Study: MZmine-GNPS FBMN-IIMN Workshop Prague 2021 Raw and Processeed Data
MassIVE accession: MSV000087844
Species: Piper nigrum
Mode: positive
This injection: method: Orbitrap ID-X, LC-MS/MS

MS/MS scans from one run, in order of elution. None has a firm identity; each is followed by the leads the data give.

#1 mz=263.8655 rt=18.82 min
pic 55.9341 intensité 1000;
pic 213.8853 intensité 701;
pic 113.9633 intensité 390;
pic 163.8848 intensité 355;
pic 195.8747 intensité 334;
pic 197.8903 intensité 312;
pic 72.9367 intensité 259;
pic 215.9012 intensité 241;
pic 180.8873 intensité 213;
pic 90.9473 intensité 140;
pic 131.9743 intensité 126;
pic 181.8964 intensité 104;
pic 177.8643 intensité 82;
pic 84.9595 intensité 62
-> Reads as inorganic or metal-containing ion.

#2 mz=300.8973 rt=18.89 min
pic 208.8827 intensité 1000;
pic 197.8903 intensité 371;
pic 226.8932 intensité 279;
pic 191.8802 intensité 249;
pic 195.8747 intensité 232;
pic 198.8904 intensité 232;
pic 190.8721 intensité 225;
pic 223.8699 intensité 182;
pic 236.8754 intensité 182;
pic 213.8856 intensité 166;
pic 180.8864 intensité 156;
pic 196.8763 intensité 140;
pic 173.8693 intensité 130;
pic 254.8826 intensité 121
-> Reads as inorganic or metal-containing ion.

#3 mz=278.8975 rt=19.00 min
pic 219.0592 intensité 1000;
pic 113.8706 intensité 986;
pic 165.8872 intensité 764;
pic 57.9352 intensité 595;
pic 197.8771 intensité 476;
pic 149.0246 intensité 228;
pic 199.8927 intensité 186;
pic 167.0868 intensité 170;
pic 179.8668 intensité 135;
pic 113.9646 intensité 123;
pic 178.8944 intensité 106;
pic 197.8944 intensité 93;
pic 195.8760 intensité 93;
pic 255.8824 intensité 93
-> Reads as inorganic or metal-containing ion.

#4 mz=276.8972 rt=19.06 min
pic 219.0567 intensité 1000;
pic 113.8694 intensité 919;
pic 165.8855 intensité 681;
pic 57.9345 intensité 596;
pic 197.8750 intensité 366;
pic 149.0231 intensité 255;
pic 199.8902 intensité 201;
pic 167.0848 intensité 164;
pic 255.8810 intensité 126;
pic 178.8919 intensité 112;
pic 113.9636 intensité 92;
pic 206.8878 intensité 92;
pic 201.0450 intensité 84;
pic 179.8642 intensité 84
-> Reads as inorganic or metal-containing ion.

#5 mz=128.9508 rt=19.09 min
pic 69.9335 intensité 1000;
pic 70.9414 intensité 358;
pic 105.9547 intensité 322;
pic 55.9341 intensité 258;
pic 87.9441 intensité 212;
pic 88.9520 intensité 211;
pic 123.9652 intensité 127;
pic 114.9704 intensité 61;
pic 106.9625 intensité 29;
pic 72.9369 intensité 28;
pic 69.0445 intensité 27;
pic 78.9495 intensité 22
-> Reads as inorganic or metal-containing ion.

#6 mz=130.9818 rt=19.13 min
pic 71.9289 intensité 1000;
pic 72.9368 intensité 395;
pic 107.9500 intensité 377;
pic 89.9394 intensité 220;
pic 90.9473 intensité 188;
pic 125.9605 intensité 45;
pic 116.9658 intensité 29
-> Reads as inorganic or metal-containing ion.

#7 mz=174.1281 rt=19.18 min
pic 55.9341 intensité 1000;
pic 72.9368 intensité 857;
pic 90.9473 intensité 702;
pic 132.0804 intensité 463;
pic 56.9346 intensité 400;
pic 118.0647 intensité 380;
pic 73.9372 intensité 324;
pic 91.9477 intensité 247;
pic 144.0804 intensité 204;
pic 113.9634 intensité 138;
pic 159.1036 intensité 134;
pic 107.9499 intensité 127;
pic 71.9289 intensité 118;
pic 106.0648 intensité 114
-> Best ion formula, uncertain: C12H16N+. The call may need more than this one scan. Much of the strong signal is not assigned to this ion.
